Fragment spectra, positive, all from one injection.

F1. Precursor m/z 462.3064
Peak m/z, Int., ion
71.0498, 1169, C4H7O+
79.0547, 287, 
81.0704, 629, C6H9+
93.0704, 360, 
95.0861, 781, C7H11+
107.0858, 526, C8H11+
109.1015, 610, C8H13+
119.0857, 293, 
121.1011, 478, C9H13+
123.1168, 329, 
125.0963, 2019, C8H13O+
127.0756, 374, 
127.1121, 591, C8H15O+
133.1013, 3442, C10H13+
143.1067, 5707, C8H15O2+
145.1012, 529, C11H13+
147.1167, 875, C11H15+
149.1325, 1824, C11H17+
151.1117, 568, C10H15O+
159.1167, 607, C12H15+
161.1331, 553, C12H17+
167.1430, 9999, C11H19O+
169.1227, 637, C10H17O2+
201.1635, 1363, C15H21+
219.1744, 9311, C15H23O+
237.1848, 2368, C15H25O2+
421.1115, 731, 
462.3101, 468, C23H44NO8+ precursor
Interpretation: Ion C23H44NO8+, likely [M+NH4]+ of C23H40O8; structure open. Estimated probability 0.81. It comes off at 5.1 min.

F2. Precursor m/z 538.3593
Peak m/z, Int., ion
69.0707, 1074, C5H9+
81.0705, 2314, C6H9+
93.0704, 1832, C7H9+
95.0859, 1748, C7H11+
107.0859, 1002, C8H11+
109.0648, 765, C7H9O+
109.1016, 1875, C8H13+
121.1014, 7265, C9H13+
123.1173, 2536, C9H15+
133.1018, 961, C10H13+
135.1166, 1149, C10H15+
137.1322, 846, C10H17+
139.1119, 1800, C9H15O+
149.0962, 809, C10H13O+
151.1117, 1025, C10H15O+
153.1272, 1383, C10H17O+
159.1168, 981, C12H15+
167.1066, 4809, C10H15O2+
181.1221, 1416, C11H17O2+
269.2275, 1041, C20H29+
281.1520, 984, 
287.2372, 3908, C20H31O+
293.2482, 1221, C19H33O2+
299.0641, 898, 
305.2475, 9369, 
323.2581, 9999, 
415.1534, 1116, 
416.1602, 2012, 
Interpretation: Best ion formula, uncertain: C26H52NO10+. This ion alone may not settle the call. Estimated probability 0.55. It comes off at 5.0 min.

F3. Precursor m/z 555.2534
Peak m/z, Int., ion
126.0915, 415, C7H12NO+
152.0707, 582, C8H10NO2+
166.0503, 442, C8H8NO3+
182.0444, 256, 
194.0439, 288, 
271.1082, 458, C15H15N2O3+
283.1076, 1248, C16H15N2O3+
289.1187, 440, C15H17N2O4+
301.1181, 3081, C16H17N2O4+
319.1288, 9999, C16H19N2O5+
Interpretation: Ion C26H39N2O11+, likely [M+H]+ of C26H38N2O11; structure open. Estimated probability 0.76. It comes off at 4.9 min.

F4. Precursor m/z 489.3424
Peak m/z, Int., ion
69.0706, 3401, C5H9+
71.0863, 1794, C5H11+
81.0705, 9447, C6H9+
83.0861, 2690, C6H11+
85.0289, 2358, C4H5O2+
85.0652, 3217, C5H9O+
93.0704, 1914, C7H9+
95.0860, 9315, C7H11+
99.0808, 1915, C6H11O+
107.0859, 4143, C8H11+
109.1015, 7699, C8H13+
111.0807, 2204, C7H11O+
111.1172, 2614, C8H15+
121.1013, 3222, C9H13+
123.1170, 9999, C9H15+
135.1169, 4794, C10H15+
137.1326, 8446, C10H17+
147.1173, 1748, C11H15+
149.1325, 6679, C11H17+
153.1270, 3974, C10H17O+
163.1478, 3735, C12H19+
165.1275, 2481, C11H17O+
177.1637, 2485, C13H21+
273.2575, 2988, 
279.2689, 1804, C19H35O+
291.2679, 6972, C20H35O+
309.2787, 2546, C20H37O2+
327.1679, 1988, 
Interpretation: Ion C26H49O8+, likely [M+H]+ of C26H48O8; structure open. Estimated probability 0.73. It comes off at 4.8 min.

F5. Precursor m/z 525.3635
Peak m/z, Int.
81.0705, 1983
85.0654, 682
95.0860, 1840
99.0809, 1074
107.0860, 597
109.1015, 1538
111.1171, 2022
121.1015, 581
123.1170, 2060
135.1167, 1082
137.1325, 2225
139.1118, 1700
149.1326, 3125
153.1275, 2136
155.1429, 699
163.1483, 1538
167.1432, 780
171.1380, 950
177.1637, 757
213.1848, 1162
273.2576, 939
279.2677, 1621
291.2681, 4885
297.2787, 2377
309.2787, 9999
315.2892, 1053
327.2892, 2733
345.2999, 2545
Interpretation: Precursor loses C6H12O6 to 345.2999. Fragments with one fitting formula: 163.1483 C12H19+, 153.1275 C10H17O+, 149.1326 C11H17+, 137.1325 C10H17+, 135.1167 C10H15+, 123.1170 C9H15+, 121.1015 C9H13+, 111.1171 C8H15+, 109.1015 C8H13+, 107.0860 C8H11+, 99.0809 C6H11O+, 95.0860 C7H11+, 85.0654 C5H9O+, 81.0705 C6H9+. Ranked ion formulas (unconfirmed): C27H49N4O6+ (100% of fragment height). It comes off at 5.0 min.

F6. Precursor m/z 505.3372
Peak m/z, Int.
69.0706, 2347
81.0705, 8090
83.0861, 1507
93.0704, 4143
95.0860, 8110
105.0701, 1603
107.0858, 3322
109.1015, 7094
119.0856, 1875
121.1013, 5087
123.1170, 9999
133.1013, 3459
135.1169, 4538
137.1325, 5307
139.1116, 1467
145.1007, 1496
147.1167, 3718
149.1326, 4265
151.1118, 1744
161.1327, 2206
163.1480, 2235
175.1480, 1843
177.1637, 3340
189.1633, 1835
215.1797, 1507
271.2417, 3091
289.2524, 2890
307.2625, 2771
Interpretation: Ranked ion formulas (unconfirmed): C26H49O9+ (96% of fragment height). The first would be C26H48O9 as [M+H]+. Under C26H49O9+: fragment formulas: 307.2625 C20H35O2+, 271.2417 C20H31+, 215.1797 C16H23+, 189.1633 C14H21+, 177.1637 C13H21+, 175.1480 C13H19+, 163.1480 C12H19+, 161.1327 C12H17+, 151.1118 C10H15O+, 149.1326 C11H17+, 147.1167 C11H15+, 145.1007 C11H13+, 139.1116 C9H15O+, 137.1325 C10H17+, 135.1169 C10H15+, 133.1013 C10H13+, 123.1170 C9H15+, 121.1013 C9H13+, 119.0856 C9H11+, 109.1015 C8H13+, 107.0858 C8H11+, 105.0701 C8H9+, 95.0860 C7H11+, 93.0704 C7H9+, 83.0861 C6H11+, 81.0705 C6H9+, 69.0706 C5H9+. It comes off at 5.0 min.

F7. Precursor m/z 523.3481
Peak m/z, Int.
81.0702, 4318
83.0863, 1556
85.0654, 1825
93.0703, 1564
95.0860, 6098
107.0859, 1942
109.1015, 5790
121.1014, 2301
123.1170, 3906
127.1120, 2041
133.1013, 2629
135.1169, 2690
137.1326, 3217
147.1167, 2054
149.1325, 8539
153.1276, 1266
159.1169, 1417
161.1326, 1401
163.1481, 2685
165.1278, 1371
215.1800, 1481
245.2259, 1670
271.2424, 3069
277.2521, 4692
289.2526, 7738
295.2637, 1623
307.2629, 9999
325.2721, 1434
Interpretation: Fragments with one fitting formula: 165.1278 C11H17O+, 163.1481 C12H19+, 161.1326 C12H17+, 159.1169 C12H15+, 153.1276 C10H17O+, 149.1325 C11H17+, 147.1167 C11H15+, 137.1326 C10H17+, 135.1169 C10H15+, 133.1013 C10H13+, 127.1120 C8H15O+, 123.1170 C9H15+, 121.1014 C9H13+, 109.1015 C8H13+, 107.0859 C8H11+, 95.0860 C7H11+, 93.0703 C7H9+, 85.0654 C5H9O+, 83.0863 C6H11+, 81.0702 C6H9+. Ranked ion formulas (unconfirmed): C27H47N4O6+ (100% of fragment height). It comes off at 5.0 min.

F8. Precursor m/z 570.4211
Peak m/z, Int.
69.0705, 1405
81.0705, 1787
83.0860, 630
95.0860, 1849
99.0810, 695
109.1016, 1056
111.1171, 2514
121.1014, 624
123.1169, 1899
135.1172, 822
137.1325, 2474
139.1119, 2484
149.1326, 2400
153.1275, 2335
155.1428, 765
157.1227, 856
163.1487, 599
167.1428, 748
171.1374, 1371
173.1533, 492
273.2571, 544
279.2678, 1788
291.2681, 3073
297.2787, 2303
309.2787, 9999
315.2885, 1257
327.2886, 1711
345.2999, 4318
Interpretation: Fragments with one fitting formula: 163.1487 C12H19+, 157.1227 C9H17O2+, 153.1275 C10H17O+, 149.1326 C11H17+, 139.1119 C9H15O+, 137.1325 C10H17+, 135.1172 C10H15+, 123.1169 C9H15+, 121.1014 C9H13+, 111.1171 C8H15+, 109.1016 C8H13+, 99.0810 C6H11O+, 95.0860 C7H11+, 83.0860 C6H11+, 81.0705 C6H9+, 69.0705 C5H9+. Ranked ion formulas (unconfirmed): C28H60NO10+ (96% of fragment height). It comes off at 5.0 min.

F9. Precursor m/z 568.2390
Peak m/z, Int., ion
85.0289, 638, C4H5O2+
127.0391, 535, C6H7O3+
137.0597, 4030, C8H9O2+
145.0494, 711, C6H9O4+
163.0751, 516, C10H11O2+
167.0702, 1672, C9H11O3+
173.0595, 1859, C11H9O2+
175.0754, 6142, C11H11O2+
177.0908, 554, C11H13O2+
180.0871, 782, C6H14NO5+
187.0753, 902, C12H11O2+
189.0912, 458, C12H13O2+
203.0709, 381, 
205.0859, 9999, C12H13O3+
217.0864, 2556, C13H13O3+
219.1022, 654, C13H15O3+
235.0752, 436, C16H11O2+
235.0967, 4580, C13H15O4+
247.0962, 756, C14H15O4+
265.1075, 2663, C14H17O5+
293.1179, 487, C19H17O3+
300.1006, 719, C20H14NO2+
321.1113, 601, 
341.1398, 860, C20H21O5+
353.1380, 1610, 
371.1480, 2285, C21H23O6+
380.7448, 371, 
528.1432, 361, 
Interpretation: [M+NH4]+ of C27H34O12; a weak lead is Isoeucommin A, COc1cc(C2OCC3C(c4cc(OC)c(O)c(OC)c4)OCC23)ccc1OC1OC(CO)C(O)C(O)C1O or something close to it. Likely class: Lignan glycosides. Estimated probability 0.52. It comes off at 4.7 min.
Chance of each structure for C27H34O12 [M+NH4]+: Isoeucommin A, COc1cc(C2OCC3C(c4cc(OC)c(O)c(OC)c4)OCC23)ccc1OC1OC(CO)C(O)C(O)C1O, p=0.26; Eucommin A, COc1cc(C2OCC3C(c4cc(OC)c(OC5OC(CO)C(O)C(O)C5O)c(OC)c4)OCC23)ccc1O, p=0.11; not listed, p=0.63

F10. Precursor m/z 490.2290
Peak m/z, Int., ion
57.0343, 444, C3H5O+
71.0498, 3874, C4H7O+
75.0447, 462, C3H7O2+
85.0290, 9999, C4H5O2+
95.0271, 201, 
97.0288, 310, 
111.0446, 420, C6H7O2+
127.0393, 672, C6H7O3+
129.0548, 6528, C6H9O3+
145.0495, 290, 
146.0815, 260, 
147.0652, 2600, C6H11O4+
162.0765, 258, 
164.0916, 847, C6H14NO4+
165.0912, 1215, C10H13O2+
Interpretation: [M+NH4]+ of C22H32O11; a weak lead is Eugenol rutinoside, C=CCc1ccc(OC2OC(COC3OC(C)C(O)C(O)C3O)C(O)C(O)C2O)c(OC)c1 or something close to it. Estimated probability 0.52. It comes off at 4.8 min.
Chance of each structure for C22H32O11 [M+NH4]+: Eugenol rutinoside, C=CCc1ccc(OC2OC(COC3OC(C)C(O)C(O)C3O)C(O)C(O)C2O)c(OC)c1, p=0.35; not listed, p=0.65

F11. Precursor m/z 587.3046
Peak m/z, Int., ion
52.0759, 118, 
153.0177, 265, C7H5O4+
185.9892, 154, 
263.1254, 1300, C13H20NaO4+
386.9479, 162, 
425.1788, 1467, C19H30NaO9+
446.5062, 157, 
587.3047, 9999, C27H48NaO12+ precursor
Interpretation: Ion C27H48NaO12+, likely [M+Na]+ of C27H48O12; structure open. A better scan would help confirm this. Estimated probability 0.76. It comes off at 4.9 min.

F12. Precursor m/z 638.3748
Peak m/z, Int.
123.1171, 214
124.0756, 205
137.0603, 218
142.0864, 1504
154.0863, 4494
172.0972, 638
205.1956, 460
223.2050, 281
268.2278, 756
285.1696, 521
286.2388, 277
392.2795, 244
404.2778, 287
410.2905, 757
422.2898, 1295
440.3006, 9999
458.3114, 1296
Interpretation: Precursor loses C6H12O6 to 458.3114. Ranked ion formulas (unconfirmed): C30H56NO13+ (95% of fragment height). Under C30H56NO13+: assigned ions: 458.3114 C24H44NO7+, 440.3006 C24H42NO6+, 410.2905 C23H40NO5+, 285.1696 C15H25O5+, 268.2278 C16H30NO2+, 205.1956 C15H25+, 172.0972 C8H14NO3+, 154.0863 C8H12NO2+. It comes off at 4.6 min.

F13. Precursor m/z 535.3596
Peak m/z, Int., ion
82.9166, 280, 
84.0814, 3762, C5H10N+
130.0870, 213, 
147.1129, 411, C6H15N2O2+
281.1523, 343, 
287.0555, 901, 
310.2739, 1727, C19H36NO2+
373.3059, 9999, C20H41N2O4+
535.3533, 232, C26H51N2O9+ precursor
Interpretation: Best ion formula, uncertain: C26H51N2O9+. This ion alone may not settle the call. Estimated probability 0.57. It comes off at 5.0 min.

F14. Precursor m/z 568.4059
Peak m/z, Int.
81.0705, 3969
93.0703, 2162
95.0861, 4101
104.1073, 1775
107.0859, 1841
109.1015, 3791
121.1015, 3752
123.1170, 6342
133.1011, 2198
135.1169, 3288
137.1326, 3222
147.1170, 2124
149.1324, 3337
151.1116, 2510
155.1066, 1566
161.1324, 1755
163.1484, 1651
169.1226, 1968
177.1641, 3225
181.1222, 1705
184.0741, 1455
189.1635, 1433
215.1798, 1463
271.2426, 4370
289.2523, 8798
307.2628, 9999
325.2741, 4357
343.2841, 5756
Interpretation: Fragments with one fitting formula: 169.1226 C10H17O2+, 163.1484 C12H19+, 161.1324 C12H17+, 149.1324 C11H17+, 147.1170 C11H15+, 137.1326 C10H17+, 135.1169 C10H15+, 133.1011 C10H13+, 123.1170 C9H15+, 121.1015 C9H13+, 109.1015 C8H13+, 107.0859 C8H11+, 104.1073 C5H14NO+, 95.0861 C7H11+, 93.0703 C7H9+, 81.0705 C6H9+. Ranked ion formulas (unconfirmed): C28H58NO10+ (95% of fragment height). It comes off at 5.0 min.

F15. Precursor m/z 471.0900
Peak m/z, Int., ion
59.8954, 173, 
100.1125, 664, 
147.0439, 306, C9H7O2+
153.0184, 1376, C7H5O4+
185.0422, 2474, C6H10NaO5+
281.1070, 1150, 
299.1183, 243, 
305.1060, 844, 
308.0296, 383, C15H9NaO6+•
309.0369, 1074, C15H10NaO6+
311.8522, 243, 
319.0448, 676, C15H11O8+
323.1172, 617, 
367.1066, 308, 
407.2539, 212, 
425.1494, 1568, 
471.0905, 9999, C21H20NaO11+ precursor
Interpretation: [M+Na]+ of C21H20O11; a weak lead is Kaempferol-3-O-glucoside, O=c1c(OC2OC(CO)C(O)C(O)C2O)c(-c2ccc(O)cc2)oc2cc(O)cc(O)c12 or something close to it. Estimated probability 0.51. It comes off at 4.7 min.
Chance of each structure for C21H20O11 [M+Na]+: Kaempferol-3-O-glucoside, O=c1c(OC2OC(CO)C(O)C(O)C2O)c(-c2ccc(O)cc2)oc2cc(O)cc(O)c12, p=0.43; O=C1c2c(O)cc(O)cc2OC2Oc3cc(OC4OC(CO)C(O)C(O)C4O)ccc3C12, p=0.03; not listed, p=0.54

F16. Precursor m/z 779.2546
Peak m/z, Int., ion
85.0290, 2293, C4H5O2+
107.0495, 6308, C7H7O+
119.0496, 3186, C8H7O+
123.0446, 4372, C7H7O2+
139.0389, 4809, C7H7O3+
147.0441, 5039, C9H7O2+
151.0392, 2292, C8H7O3+
193.0859, 5444, C11H13O3+
205.0861, 2353, C12H13O3+
221.0804, 1765, C12H13O4+
231.0642, 5351, C13H11O4+
243.0658, 1789, C14H11O4+
245.0808, 2251, C14H13O4+
255.0645, 1969, C15H11O4+
257.0806, 4885, C15H13O4+
273.0756, 9960, C15H13O5+
285.0756, 8158, C16H13O5+
285.1123, 2412, C17H17O4+
297.1110, 1525, C18H17O4+
309.1127, 1863, C19H17O4+
311.1278, 2605, C19H19O4+
327.1227, 9999, C19H19O5+
329.1015, 4326, C18H17O6+
339.1232, 3064, C20H19O5+
341.1013, 2320, C19H17O6+
345.1327, 2323, C19H21O6+
447.1447, 1857, C26H23O7+
463.1367, 4968, 
Interpretation: Best ion formula, uncertain: C40H43O16+. Estimated probability 0.58. It comes off at 5.0 min.
Chance of each structure for C40H42O16 [M+H]+: CC(COC(=O)OC1Cc2c(O)cc(O)cc2OC1c1ccc(O)c(O)c1)COc1ccc(C2Oc3cc(O)cc(O)c3CC2O)cc1OC(=O)OC(C)(C)C, p=0.29; not listed, p=0.71

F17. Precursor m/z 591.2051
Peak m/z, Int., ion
62.9524, 255, 
79.0006, 289, 
263.0867, 353, C21H11+
367.1379, 425, 
395.1289, 494, 
396.1389, 8070, C17H25NaO9+•
397.1474, 542, C17H26NaO9+
561.1932, 603, C26H34NaO12+ (CH2O lost)
591.2047, 9999, C27H36NaO13+ precursor
Interpretation: Ion C27H36NaO13+, likely [M+Na]+ of C27H36O13; structure open. Estimated probability 0.85. It comes off at 4.6 min.

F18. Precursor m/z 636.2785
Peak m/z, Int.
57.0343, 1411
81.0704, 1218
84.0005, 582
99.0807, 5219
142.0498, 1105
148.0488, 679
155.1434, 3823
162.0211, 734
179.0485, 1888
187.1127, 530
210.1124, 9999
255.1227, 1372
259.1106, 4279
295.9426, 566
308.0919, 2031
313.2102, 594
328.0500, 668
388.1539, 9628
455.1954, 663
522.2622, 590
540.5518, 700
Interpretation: Fragments with one fitting formula: 155.1434 C10H19O+, 142.0498 C6H8NO3+, 99.0807 C6H11O+, 81.0704 C6H9+, 57.0343 C3H5O+. It comes off at 4.9 min.

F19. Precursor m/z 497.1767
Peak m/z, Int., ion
69.0706, 1016, C5H9+
85.0287, 327, 
140.0704, 277, 
150.0550, 3791, C8H8NO2+
153.0182, 754, C7H5O4+
202.1232, 237, 
218.1175, 931, C13H16NO2+
234.1125, 243, 
246.1125, 1321, C14H16NO3+
272.0921, 215, 
273.1229, 246, 
274.1074, 219, 
287.1015, 282, 
289.1180, 828, C15H17N2O4+
290.1006, 264, 
299.1024, 348, 
317.1134, 3025, C16H17N2O5+
335.1238, 9999, C16H19N2O6+
497.1703, 267, 
Interpretation: Ion C22H29N2O11+, likely [M+H]+ of C22H28N2O11; structure open. Estimated probability 0.72. It comes off at 4.8 min.

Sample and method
Species: Rhus copallinum
Acquired on: Orbitrap Fusion
Setting: botanical garden, adult live plants
Material: leaf
Study: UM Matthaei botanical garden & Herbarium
